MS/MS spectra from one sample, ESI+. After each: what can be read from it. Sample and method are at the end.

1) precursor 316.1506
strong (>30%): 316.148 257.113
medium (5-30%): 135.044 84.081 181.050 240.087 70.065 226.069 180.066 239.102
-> Best ion formula, uncertain: C13H22N3O6+. Observed at 21 s.
Peak formulas, by exact mass: m/z 70.065 C4H8N+; m/z 84.081 C5H10N+; m/z 135.044 C8H7O2+; m/z 180.066 C9H10NO3+; m/z 181.050 C9H9O4+; m/z 239.102 C11H15N2O4+ loss of C2H7NO2; m/z 240.087 C11H14NO5+ loss of C2H8N2O; m/z 257.113 C11H17N2O5+ loss of C2H5NO; m/z 316.148 C13H22N3O6+ (precursor)
Structure candidates, most likely first: 0.11 CC(=O)NC1C(O)C=C(C(=O)O)OC1C(N=C(C)N)C(C)O as [M+H]+; 0.05 CC(=O)NC1C(O)CC(O)(C(=O)O)OC1C(N=C(C)N)C(C)O as [M+H-H2O]+; 0.04 CC(=O)NC1C(CC(=N)N)C=C(C(=O)O)OC1CC(O)CO as [M+H]+; 0.80 other

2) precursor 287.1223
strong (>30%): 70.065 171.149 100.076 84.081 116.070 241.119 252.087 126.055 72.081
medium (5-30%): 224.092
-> Ranked ion formulas (unconfirmed): C12H19N2O6+ (score 0.80, explains 86%). The first would be C12H18N2O6 as [M+H]+. Assuming C12H19N2O6+: fragment formulas: 252.087 C12H14NO5+, 241.119 C11H17N2O4+, 224.092 C11H14NO4+, 171.149 C9H19N2O+, 126.055 C6H8NO2+, 116.070 C5H10NO2+, 100.076 C5H10NO+, 84.081 C5H10N+, 72.081 C4H10N+, 70.065 C4H8N+. Observed at 24 s.

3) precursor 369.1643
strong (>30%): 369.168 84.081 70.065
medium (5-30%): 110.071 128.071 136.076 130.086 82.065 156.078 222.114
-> By mass alone: 136.076 C8H10NO+, 130.086 C6H12NO2+, 128.071 C6H10NO2+, 110.071 C5H8N3+, 84.081 C5H10N+, 82.065 C5H8N+, 70.065 C4H8N+. Observed at 27 s.

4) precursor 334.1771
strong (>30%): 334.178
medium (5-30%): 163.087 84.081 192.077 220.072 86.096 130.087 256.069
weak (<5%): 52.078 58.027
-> By mass alone: 130.087 C6H12NO2+, 86.096 C5H12N+, 84.081 C5H10N+. Ranked ion formulas (unconfirmed): C17H24N3O4+ (score 0.11, explains 80%). Observed at 34 s.

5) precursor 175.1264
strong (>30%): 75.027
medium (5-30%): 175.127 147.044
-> Ion C8H19N2S+, likely [M+H]+ of C8H18N2S; structure open. Observed at 59 s.
Peak formulas, by exact mass: m/z 75.027 C3H7S+; m/z 175.127 C8H19N2S+ (precursor)

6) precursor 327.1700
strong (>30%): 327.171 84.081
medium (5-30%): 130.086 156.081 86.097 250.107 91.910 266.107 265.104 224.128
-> Ion C19H23N2O3+, likely [M+H]+ of C19H22N2O3; structure open. Observed at 138 s.
Peak formulas, by exact mass: m/z 84.081 C5H10N+; m/z 86.097 C5H12N+; m/z 130.086 C6H12NO2+; m/z 156.081 C11H10N+; m/z 224.128 C12H18NO3+; m/z 327.171 C19H23N2O3+ (precursor)
Structure candidates for C19H22N2O3 [M+H]+, most likely first: 0.10 CC1(C(=O)O)CCCN1C(=O)CCc1ccc(-c2ccccc2)[nH]1; 0.06 O=C(O)C1CCCCN1C(=O)CCc1ccc(-c2ccccc2)[nH]1; 0.03 CC1(C(=O)O)CCN(C(=O)CCc2ccc(-c3ccccc3)[nH]2)C1; 0.81 other

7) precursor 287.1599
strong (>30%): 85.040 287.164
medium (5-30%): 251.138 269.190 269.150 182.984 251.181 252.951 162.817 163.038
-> Neutral losses: H2O to 269.150, 2 H2O to 251.138. Ranked ion formulas (unconfirmed): C13H23N2O5+ (score 0.86, explains 42%). The first would be C13H22N2O5 as [M+H]+. Assuming C13H23N2O5+: peaks explained: 269.150 C13H21N2O4+, 251.138 C13H19N2O3+, 85.040 C3H5N2O+. Observed at 156 s.

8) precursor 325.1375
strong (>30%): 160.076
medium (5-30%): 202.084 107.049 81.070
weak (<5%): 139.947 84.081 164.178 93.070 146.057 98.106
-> By mass alone: 107.049 C7H7O+, 81.070 C6H9+. Observed at 194 s.

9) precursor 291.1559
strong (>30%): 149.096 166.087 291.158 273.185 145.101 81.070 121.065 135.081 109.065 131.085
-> Best ion formula, uncertain: C15H24NaO4+. Observed at 204 s.
Peak formulas, by exact mass: m/z 81.070 C6H9+; m/z 109.065 C7H9O+; m/z 121.065 C8H9O+; m/z 131.085 C10H11+; m/z 135.081 C9H11O+; m/z 145.101 C11H13+; m/z 149.096 C10H13O+; m/z 291.158 C15H24NaO4+ (precursor)

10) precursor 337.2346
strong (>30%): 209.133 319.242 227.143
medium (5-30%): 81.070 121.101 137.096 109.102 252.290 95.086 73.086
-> Best ion formula, uncertain: C18H34NaO4+. The call may need more than this one scan. Observed at 236 s.

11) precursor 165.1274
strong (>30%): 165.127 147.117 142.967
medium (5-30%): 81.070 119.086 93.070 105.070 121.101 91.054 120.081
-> Neutral losses: H2O to 147.117, C2H6O to 119.086. By mass alone: 147.117 C11H15+, 121.101 C9H13+, 120.081 C8H10N+, 119.086 C9H11+, 105.070 C8H9+, 93.070 C7H9+, 91.054 C7H7+, 81.070 C6H9+. Observed at 243 s.

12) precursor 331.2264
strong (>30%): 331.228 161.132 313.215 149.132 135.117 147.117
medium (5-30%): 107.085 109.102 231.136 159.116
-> Ion C21H31O3+, likely [M+H]+ of C21H30O3; structure open. Observed at 248 s.
Peak formulas, by exact mass: m/z 107.085 C8H11+; m/z 109.102 C8H13+; m/z 135.117 C10H15+; m/z 147.117 C11H15+; m/z 149.132 C11H17+; m/z 159.116 C12H15+; m/z 161.132 C12H17+; m/z 331.228 C21H31O3+ (precursor)

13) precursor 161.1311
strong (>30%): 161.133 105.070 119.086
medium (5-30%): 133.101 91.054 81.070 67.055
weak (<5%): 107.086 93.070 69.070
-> Neutral losses: C2H4 to 133.101. By mass alone: 133.101 C10H13+, 119.086 C9H11+, 107.086 C8H11+, 105.070 C8H9+, 93.070 C7H9+, 91.054 C7H7+, 81.070 C6H9+, 69.070 C5H9+, 67.055 C5H7+. Observed at 252 s.

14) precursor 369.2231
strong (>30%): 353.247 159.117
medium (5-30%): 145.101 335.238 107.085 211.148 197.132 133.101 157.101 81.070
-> By mass alone: 159.117 C12H15+, 157.101 C12H13+, 145.101 C11H13+, 133.101 C10H13+, 107.085 C8H11+, 81.070 C6H9+. Observed at 259 s.

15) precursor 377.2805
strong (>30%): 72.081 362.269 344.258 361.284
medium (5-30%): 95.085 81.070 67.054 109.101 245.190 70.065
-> Best ion formula, uncertain: C22H37N2O3+. This scan alone may not settle the call. Observed at 268 s.
Peak formulas, by exact mass: m/z 67.054 C5H7+; m/z 70.065 C4H8N+; m/z 72.081 C4H10N+; m/z 81.070 C6H9+; m/z 95.085 C7H11+; m/z 109.101 C8H13+; m/z 245.190 C17H25O+

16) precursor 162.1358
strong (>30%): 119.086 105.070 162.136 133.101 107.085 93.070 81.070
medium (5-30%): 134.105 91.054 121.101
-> Composition C12H17+; not identified further. What was isolated is the M+1 isotope of that ion. Observed at 274 s.

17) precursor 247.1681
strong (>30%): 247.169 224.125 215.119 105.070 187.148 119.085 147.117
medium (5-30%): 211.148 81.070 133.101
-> Composition C16H23O2+; not identified further. Observed at 280 s.
Peak formulas, by exact mass: m/z 81.070 C6H9+; m/z 105.070 C8H9+; m/z 119.085 C9H11+; m/z 133.101 C10H13+; m/z 147.117 C11H15+; m/z 187.148 C14H19+ loss of C2H4O2; m/z 211.148 C16H19+ loss of 2 H2O; m/z 247.169 C16H23O2+ (precursor)

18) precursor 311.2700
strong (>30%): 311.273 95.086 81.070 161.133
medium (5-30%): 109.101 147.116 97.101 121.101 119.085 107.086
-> By mass alone: 161.133 C12H17+, 121.101 C9H13+, 119.085 C9H11+, 109.101 C8H13+, 107.086 C8H11+, 97.101 C7H13+, 95.086 C7H11+, 81.070 C6H9+. Ranked ion formulas (unconfirmed): C18H35N2O2+ (score 0.08, explains 81%). Observed at 381 s.

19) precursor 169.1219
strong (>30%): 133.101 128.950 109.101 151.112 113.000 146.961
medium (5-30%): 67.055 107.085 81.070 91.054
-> Ion C10H17O2+, likely [M+H]+ of C10H16O2; structure open. Observed at 387 s.
Peak formulas, by exact mass: m/z 67.055 C5H7+; m/z 81.070 C6H9+ loss of C4H8O2; m/z 91.054 C7H7+ loss of C3H10O2; m/z 107.085 C8H11+ loss of C2H6O2; m/z 109.101 C8H13+ loss of C2H4O2; m/z 133.101 C10H13+ loss of 2 H2O; m/z 151.112 C10H15O+ loss of H2O

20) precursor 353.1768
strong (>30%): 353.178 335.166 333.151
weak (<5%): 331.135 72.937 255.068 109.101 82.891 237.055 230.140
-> Ion C20H22FN4O+, likely [M+H]+ of C20H21FN4O; structure open. This scan alone may not settle the call. Observed at 387 s.
Peak formulas, by exact mass: m/z 335.166 C20H20FN4+ loss of H2O; m/z 353.178 C20H22FN4O+ (precursor)

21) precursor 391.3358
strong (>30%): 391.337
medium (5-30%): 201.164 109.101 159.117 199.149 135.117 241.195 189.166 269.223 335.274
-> Best ion formula, uncertain: C29H43+. Observed at 419 s.
Peak formulas, by exact mass: m/z 109.101 C8H13+; m/z 135.117 C10H15+; m/z 159.117 C12H15+; m/z 199.149 C15H19+; m/z 201.164 C15H21+; m/z 241.195 C18H25+; m/z 335.274 C25H35+ loss of C4H8; m/z 391.337 C29H43+ (precursor)

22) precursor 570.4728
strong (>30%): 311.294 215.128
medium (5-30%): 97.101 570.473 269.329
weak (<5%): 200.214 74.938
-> Ranked ion formulas (unconfirmed): C33H64NO6+ (score 0.87, explains 86%). Assuming C33H64NO6+: main product ions: 311.294 C20H39O2+, 215.128 C11H19O4+, 97.101 C7H13+. Observed at 480 s.

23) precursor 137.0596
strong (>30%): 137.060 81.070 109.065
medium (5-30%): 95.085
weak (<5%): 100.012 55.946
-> Ion C8H9O2+, likely [M+H]+ of C8H8O2; structure open. Observed at 493 s.
Peak formulas, by exact mass: m/z 81.070 C6H9+ loss of C2O2; m/z 109.065 C7H9O+ loss of CO; m/z 137.060 C8H9O2+ (precursor)
Structure candidates for C8H8O2 [M+H]+, most likely first: 0.31 alpha-Methyl-2-furanacrolein, CC(C=O)=Cc1ccco1; 0.07 4-oxatricyclo[4.2.1.03,7]non-1-en-5-one, O=C1OC2C=C3CC1C2C3; 0.62 other

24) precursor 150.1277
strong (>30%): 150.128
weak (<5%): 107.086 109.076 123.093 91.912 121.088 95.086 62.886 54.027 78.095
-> Composition C10H16N+; not identified further. Observed at 494 s.

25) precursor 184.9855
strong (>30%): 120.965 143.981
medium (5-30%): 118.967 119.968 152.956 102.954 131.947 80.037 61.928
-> Likely inorganic or metal-containing ion. Observed at 673 s.

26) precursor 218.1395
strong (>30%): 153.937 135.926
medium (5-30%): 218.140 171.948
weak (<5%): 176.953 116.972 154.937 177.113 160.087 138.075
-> Best ion formula, uncertain: C11H16N5+. This ion alone may not settle the call. Much of the strong signal is not assigned to this ion. Observed at 713 s.

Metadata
Sample origin: Mus musculus
Mass spectrometer: Q Exactive
Method: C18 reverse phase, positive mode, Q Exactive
Treatment: vehicle (borate-buffered saline)
Strain: C57BL/6N
Social defeat: SD
Time: day 62
Latitude and longitude as deposited: 40.10 N, 107.25 W
Material: feces
Setting: normal light:dark cycle
Data set: ONR Primary - Stool
Keywords: GNPS, stool, sleep, metabolomics
